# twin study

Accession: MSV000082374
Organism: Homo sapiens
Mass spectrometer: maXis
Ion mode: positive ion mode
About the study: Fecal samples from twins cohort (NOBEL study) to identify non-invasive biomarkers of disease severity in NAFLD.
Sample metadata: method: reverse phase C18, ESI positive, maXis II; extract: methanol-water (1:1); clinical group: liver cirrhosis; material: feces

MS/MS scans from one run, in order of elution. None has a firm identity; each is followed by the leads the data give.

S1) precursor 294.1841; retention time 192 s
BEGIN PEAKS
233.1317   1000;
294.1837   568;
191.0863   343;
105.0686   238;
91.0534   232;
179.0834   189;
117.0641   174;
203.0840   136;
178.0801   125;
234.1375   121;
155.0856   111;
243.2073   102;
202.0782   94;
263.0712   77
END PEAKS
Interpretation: Low-mass fragments fit 155.0856 C12H11+, 105.0686 C8H9+, 91.0534 C7H7+. No formula scored well. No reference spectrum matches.

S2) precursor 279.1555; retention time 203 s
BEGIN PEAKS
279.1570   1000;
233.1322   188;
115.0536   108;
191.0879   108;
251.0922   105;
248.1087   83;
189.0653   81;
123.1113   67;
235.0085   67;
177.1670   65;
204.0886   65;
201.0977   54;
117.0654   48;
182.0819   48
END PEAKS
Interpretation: Low-mass fragments fit 117.0654 C4H9N2O2+. No formula scored well. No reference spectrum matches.

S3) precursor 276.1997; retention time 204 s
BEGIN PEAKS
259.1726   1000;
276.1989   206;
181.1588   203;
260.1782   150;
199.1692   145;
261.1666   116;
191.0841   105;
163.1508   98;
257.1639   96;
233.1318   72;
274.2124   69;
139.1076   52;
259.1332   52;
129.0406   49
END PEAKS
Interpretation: Neutral losses: NH3 to 259.1726. Candidate ion formulas, none certain: C14H30NO2S+, score 0.34. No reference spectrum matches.

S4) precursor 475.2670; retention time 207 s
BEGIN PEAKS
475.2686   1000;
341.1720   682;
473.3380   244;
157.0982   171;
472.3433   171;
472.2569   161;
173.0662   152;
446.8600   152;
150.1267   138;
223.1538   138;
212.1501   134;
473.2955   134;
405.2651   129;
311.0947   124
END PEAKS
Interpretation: Low-mass fragments fit 150.1267 C10H16N+. No formula scored well. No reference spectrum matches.

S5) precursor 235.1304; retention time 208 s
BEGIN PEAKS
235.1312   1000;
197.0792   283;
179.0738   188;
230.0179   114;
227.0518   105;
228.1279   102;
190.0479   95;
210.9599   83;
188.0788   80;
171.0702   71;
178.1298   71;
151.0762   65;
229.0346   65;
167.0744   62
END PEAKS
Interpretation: The ion is C12H20NaO3+. This ion alone may not settle the call.

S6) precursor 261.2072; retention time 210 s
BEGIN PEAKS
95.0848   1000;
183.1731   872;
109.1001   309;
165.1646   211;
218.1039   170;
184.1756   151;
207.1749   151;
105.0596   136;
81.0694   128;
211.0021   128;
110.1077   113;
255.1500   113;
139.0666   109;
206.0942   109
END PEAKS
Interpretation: Neutral losses: 3 H2O to 207.1749. Candidate ion formulas, none certain: C14H29O4+, score 0.18. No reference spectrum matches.

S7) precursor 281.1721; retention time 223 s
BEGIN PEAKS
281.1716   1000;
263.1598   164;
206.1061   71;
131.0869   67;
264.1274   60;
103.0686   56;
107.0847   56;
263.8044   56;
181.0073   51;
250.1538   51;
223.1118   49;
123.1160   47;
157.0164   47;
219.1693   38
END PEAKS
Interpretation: Ion formula probably C14H26NaO4+.

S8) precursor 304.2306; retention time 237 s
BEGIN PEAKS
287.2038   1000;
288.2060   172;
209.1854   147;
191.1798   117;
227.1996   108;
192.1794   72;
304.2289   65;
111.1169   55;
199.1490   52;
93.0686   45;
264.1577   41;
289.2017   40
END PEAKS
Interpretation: Neutral losses: NH3 to 287.2038. Low-mass fragments fit 111.1169 C8H15+. Candidate ion formulas, none certain: C16H34NO2S+, score 0.35. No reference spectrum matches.

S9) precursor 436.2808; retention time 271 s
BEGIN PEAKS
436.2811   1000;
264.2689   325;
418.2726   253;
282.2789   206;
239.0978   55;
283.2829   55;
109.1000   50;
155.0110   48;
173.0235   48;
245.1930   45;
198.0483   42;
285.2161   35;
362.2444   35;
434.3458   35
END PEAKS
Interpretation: Ion formula probably C21H43NO6P+. A better scan would help confirm this.
Peaks:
- 436.2811 precursor
- 362.2444 C18H37NO4P+
- 282.2789 C18H36NO+
- 264.2689 C18H34N+
- 109.1000 C8H13+

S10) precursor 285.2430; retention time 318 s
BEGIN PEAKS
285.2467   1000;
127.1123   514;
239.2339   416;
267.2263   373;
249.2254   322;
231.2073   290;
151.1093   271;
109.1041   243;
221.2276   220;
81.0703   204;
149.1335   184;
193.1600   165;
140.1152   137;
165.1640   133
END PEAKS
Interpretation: Neutral losses: CH2O2 + H2O to 221.2276. Low-mass fragments fit 165.1640 C12H21+, 81.0703 C6H9+. No formula scored well. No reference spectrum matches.

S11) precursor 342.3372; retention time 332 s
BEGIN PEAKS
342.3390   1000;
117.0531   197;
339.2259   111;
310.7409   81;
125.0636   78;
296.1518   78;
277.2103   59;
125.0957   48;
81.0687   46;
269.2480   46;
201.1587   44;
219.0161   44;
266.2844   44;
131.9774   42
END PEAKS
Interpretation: Low-mass fragments fit 117.0531 C5H9O3+, 81.0687 C6H9+. No formula scored well. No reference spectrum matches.

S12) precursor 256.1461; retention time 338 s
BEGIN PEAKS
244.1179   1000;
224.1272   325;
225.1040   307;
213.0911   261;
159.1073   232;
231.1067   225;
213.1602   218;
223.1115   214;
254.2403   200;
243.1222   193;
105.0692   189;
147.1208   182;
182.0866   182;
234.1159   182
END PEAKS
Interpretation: Neutral losses: CH5N to 225.1040. Low-mass fragments fit 105.0692 C8H9+. No formula scored well. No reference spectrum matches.

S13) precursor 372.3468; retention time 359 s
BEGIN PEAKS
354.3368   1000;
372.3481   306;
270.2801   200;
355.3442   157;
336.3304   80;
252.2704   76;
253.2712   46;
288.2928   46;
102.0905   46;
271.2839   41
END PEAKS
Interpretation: A weak lead: Cer 22:0;O2, C22H45NO3, [M+H]+.
Peaks:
- 372.3481 precursor
- 354.3368 C22H44NO2+
- 102.0905 C5H12NO+

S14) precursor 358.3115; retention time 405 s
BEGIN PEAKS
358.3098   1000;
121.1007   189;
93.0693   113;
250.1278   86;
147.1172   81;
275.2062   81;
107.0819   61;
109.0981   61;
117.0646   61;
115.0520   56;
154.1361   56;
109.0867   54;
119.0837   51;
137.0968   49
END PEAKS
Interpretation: Low-mass fragments fit 147.1172 C11H15+, 121.1007 C9H13+, 117.0646 C4H9N2O2+, 93.0693 C7H9+. No formula scored well. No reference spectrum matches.

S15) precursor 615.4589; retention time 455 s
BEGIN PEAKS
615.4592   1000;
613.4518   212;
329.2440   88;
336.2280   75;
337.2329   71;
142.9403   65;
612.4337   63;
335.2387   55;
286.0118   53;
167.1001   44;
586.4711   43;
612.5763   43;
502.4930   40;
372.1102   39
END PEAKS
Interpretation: Ion formula probably C38H63O6+. A better scan would help confirm this.

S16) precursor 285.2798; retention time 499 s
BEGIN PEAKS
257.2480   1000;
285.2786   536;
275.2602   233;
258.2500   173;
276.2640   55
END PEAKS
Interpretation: [M+H]+ of C18H36O2; probably ethyl hexadecanoate, CCCCCCCCCCCCCCCC(=O)OCC or a near isomer.
Ranked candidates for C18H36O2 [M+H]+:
- ethyl hexadecanoate, CCCCCCCCCCCCCCCC(=O)OCC 0.71
- other 0.29
Peaks:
- 285.2786 precursor
- 257.2480 C16H33O2+

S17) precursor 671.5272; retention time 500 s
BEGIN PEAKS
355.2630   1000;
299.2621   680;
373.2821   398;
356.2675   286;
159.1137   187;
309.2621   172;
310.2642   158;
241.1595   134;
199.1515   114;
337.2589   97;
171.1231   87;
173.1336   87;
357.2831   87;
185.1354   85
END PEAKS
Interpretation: The ion is C42H71O6+. A better scan would help confirm this.
